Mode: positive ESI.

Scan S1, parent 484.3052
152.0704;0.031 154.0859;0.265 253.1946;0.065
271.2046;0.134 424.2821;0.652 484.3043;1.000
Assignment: Best ion formula, uncertain: C29H42NO5+. RT 9.9 min.

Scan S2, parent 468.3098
136.0753;0.060 [C8H10NO+] 138.0911;0.265 [C8H12NO+] 161.1320;0.052 [C12H17+]
271.2049;0.386 [C19H27O+] 408.2886;0.593 [C27H38NO2+ (C2H4O2 lost)] 468.3094;1.000 [C29H42NO4+ (precursor)]
Assignment: C29H42NO4+; most likely C29H41NO4 as [M+H]+. No structure assigned. Class: Steroids and steroid derivatives. RT 10.2 min.
Ranked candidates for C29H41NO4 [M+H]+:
- CC(=O)OC1CCC2(C)C(C1)C(=O)CC1C2CCC2(C)C(C(C)c3ncc(C)cc3O)CCC12: 0.20
- CC(=O)OC1CC2C3CC=C4CC(O)CCC4(C)C3CCC2(C)C1C(C)c1ncc(C)cc1O (in silico): 0.03
- none of these: 0.77

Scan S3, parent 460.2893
98.0966;0.065 [C6H12N+] 139.1115;0.047 [C9H15O+] 203.1278;0.054 [C10H19O4+]
205.1223;0.054 [C13H17O2+] 207.1012;0.079 [C12H15O3+] 225.1117;1.000 [C12H17O4+]
243.1221;0.099 [C12H19O5+] 273.2203;0.072 371.2211;0.114 [C23H31O4+ (H11NO4 lost)]
389.2311;0.852 [C23H33O5+ (H9NO3 lost)] 400.3542;0.046 407.2427;0.152 [C23H35O6+ (2 H2O + NH3 lost)]
425.2529;0.167 [C23H37O7+ (H2O + NH3 lost)] 442.2935;0.082
Assignment: Best ion formula, uncertain: C23H42NO8+. RT 11.0 min.

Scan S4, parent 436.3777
81.0702;0.026 [C6H9+] 98.0966;0.036 [C6H12N+] 99.0801;0.020 [C6H11O+]
109.1013;0.081 [C8H13+] 116.1069;0.117 [C6H14NO+] 124.0391;0.029 [C6H6NO2+]
126.1276;0.087 [C8H16N+] 142.1588;0.035 [C9H20N+] 166.1586;0.030 [C11H20N+]
215.1796;0.019 [C16H23+] 255.2101;0.020 273.2201;0.075
400.3564;0.154 [C27H46NO+ (2 H2O lost)] 418.3667;0.387 [C27H48NO2+ (H2O lost)] 436.3777;1.000 [C27H50NO3+ (precursor)]
Assignment: Tentatively CC(CN)CCC(O)C(C)C1C(O)CC2C3CCC4CC(O)CCC4(C)C3CCC21C (C27H49NO3, [M+H]+). Class: Steroids and steroid derivatives. RT 9.8 min.
Ranked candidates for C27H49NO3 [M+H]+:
- CC(CN)CCC(O)C(C)C1C(O)CC2C3CCC4CC(O)CCC4(C)C3CCC21C: 0.65
- CC(O)(CCCCCCN)C1CCC2C3CC(O)C4CC(O)CCC4(C)C3CCC21C: 0.04
- none of these: 0.31

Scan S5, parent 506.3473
67.8945;0.103 161.1316;0.061 [C12H17+] 255.2101;0.115 [C19H27+]
273.2205;0.792 [C19H29O+] 446.3257;1.000 [C27H44NO4+ (C2H4O2 lost)] 506.3496;0.281 [C29H48NO6+ (precursor)]
Assignment: C29H48NO6+; most likely C29H47NO6 as [M+H]+. No structure assigned. RT 10.9 min.

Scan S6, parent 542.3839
67.9116;0.031 161.1321;0.058 [C12H17+] 210.1486;0.096 [C12H20NO2+]
255.2101;0.125 [C19H27+] 273.2207;0.310 [C19H29O+] 482.3618;0.606 [C31H48NO3+ (C2H4O2 lost)]
542.3829;1.000 [C33H52NO5+ (precursor)]
Assignment: C33H52NO5+; most likely C33H51NO5 as [M+H]+. No structure assigned. Class: Steroids and steroid derivatives. RT 10.9 min.

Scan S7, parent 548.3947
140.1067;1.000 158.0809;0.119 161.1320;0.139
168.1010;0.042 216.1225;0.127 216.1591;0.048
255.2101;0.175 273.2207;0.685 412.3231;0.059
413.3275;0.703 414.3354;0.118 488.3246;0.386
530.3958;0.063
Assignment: Formula candidates: C32H54NO6+, score 0.55. Under C32H54NO6+: assigned ions: 414.3354 C27H44NO2+, 273.2207 C19H29O+, 255.2101 C19H27+, 216.1591 C11H22NO3+, 216.1225 C10H18NO4+, 168.1010 C9H14NO2+, 161.1320 C12H17+, 158.0809 C7H12NO3+. RT 10.5 min.

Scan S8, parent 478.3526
255.2102;0.048 [C19H27+] 273.2207;0.502 [C19H29O+] 418.3307;1.000 [C26H44NO3+ (C2H4O2 lost)]
478.3527;0.350 [C28H48NO5+ (precursor)]
Assignment: Best ion formula, uncertain: C28H48NO5+. RT 11.0 min.

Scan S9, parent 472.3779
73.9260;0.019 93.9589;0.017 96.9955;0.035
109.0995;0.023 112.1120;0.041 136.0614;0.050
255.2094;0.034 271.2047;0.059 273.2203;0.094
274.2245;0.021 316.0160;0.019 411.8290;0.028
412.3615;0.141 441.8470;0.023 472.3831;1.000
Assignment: By mass alone: 136.0614 C5H6N5+, 112.1120 C7H14N+. Often a marker: 136.0614 (protonated adenine); isomers are possible. RT 10.8 min.

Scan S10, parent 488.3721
67.9014;0.025 98.0967;0.034 [C6H12N+] 126.0913;0.063 [C7H12NO+]
156.1381;0.032 [C9H18NO+] 161.1325;0.021 [C12H17+] 255.2105;0.029 [C19H27+]
273.2205;0.218 [C19H29O+] 385.3122;0.010 428.3047;0.011
428.3516;0.221 [C28H46NO2+ (C2H4O2 lost)] 442.3337;0.019 470.3684;0.009
488.3747;1.000 [C30H50NO4+ (precursor)]
Assignment: C30H50NO4+; most likely C30H49NO4 as [M+H]+. No structure assigned. Class: Steroids and steroid derivatives. RT 10.3 min.
Ranked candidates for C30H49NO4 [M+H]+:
- CC(=O)OC1CC(C)CN(C)C12OC1CC3C4CCC5CC(O)CCC5(C)C4CCC3(C)C1C2C (in silico): 0.15
- none of these: 0.85

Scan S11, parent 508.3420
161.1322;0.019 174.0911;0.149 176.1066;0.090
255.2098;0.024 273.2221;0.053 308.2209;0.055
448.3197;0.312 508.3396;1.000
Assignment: Formula candidates: C32H46NO4+, score 0.70. Under C32H46NO4+: main product ions: 448.3197 C30H42NO2+, 308.2209 C18H30NO3+, 255.2098 C19H27+, 176.1066 C11H14NO+, 174.0911 C11H12NO+, 161.1322 C12H17+. RT 11.0 min.

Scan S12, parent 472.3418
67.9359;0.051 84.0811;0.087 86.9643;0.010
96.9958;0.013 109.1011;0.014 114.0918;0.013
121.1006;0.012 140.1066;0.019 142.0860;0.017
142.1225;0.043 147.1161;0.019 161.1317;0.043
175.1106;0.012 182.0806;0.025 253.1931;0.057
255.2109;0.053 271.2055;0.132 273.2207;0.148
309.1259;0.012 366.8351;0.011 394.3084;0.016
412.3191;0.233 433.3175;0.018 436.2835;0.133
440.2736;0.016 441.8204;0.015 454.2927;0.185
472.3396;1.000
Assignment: Ion formula C29H46NO4+; adduct and structure open. RT 10.0 min.

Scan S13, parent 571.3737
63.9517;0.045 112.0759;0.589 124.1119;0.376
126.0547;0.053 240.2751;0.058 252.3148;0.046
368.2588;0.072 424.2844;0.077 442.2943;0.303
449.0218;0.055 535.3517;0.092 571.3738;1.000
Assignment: Precursor loses 2 H2O to 535.3517. Formula candidates: C33H51N2O6+, score 0.71. Under C33H51N2O6+: peaks explained: 535.3517 C33H47N2O4+, 442.2943 C27H40NO4+, 424.2844 C27H38NO3+, 368.2588 C24H34NO2+, 126.0547 C6H8NO2+, 124.1119 C8H14N+, 112.0759 C6H10NO+. RT 9.9 min.

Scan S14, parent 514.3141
161.1326;0.028 [C12H17+] 182.0808;0.053 [C9H12NO3+] 255.2109;0.034 [C19H27+]
273.2207;0.130 [C19H29O+] 436.2838;0.589 [C28H38NO3+ (H7NaO3 lost)] 454.2935;0.417
514.3146;1.000 [C28H45NNaO6+ (precursor)]
Assignment: Best ion formula, uncertain: C28H45NNaO6+. Another ion of the same compound would help confirm this. RT 10.8 min.

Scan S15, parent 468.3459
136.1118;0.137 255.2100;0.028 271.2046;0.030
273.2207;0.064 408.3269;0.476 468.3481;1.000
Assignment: Best ion formula, uncertain: C30H46NO3+. RT 10.3 min.

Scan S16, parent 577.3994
84.9033;0.007 118.0862;0.130 [C5H12NO2+] 170.0749;0.008
245.1649;0.019 [C15H21N2O+] 273.2191;0.009 437.3112;0.007
460.3783;0.015 517.3779;0.135 [C34H49N2O2+ (C2H4O2 lost)] 577.3987;1.000 [C36H53N2O4+ (precursor)]
Assignment: Best ion formula, uncertain: C36H53N2O4+. RT 10.7 min.

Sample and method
Sample origin: Solanum pseudoquina
MS platform: Q Exactive Plus
Preparation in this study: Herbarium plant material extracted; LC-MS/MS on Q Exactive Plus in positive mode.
Study design: Herbarium leaf specimens from 15 Solanum species were profiled by untargeted LC-MS/MS. The design is a survey of species chemistry, with no treatment groups.
Sample: method: positive mode, Q Exactive Plus; material: herbarium plant specimen
Study: RFA Herbarium Solanum samples 2018
Tags: Solanum, Herbarium
MassIVE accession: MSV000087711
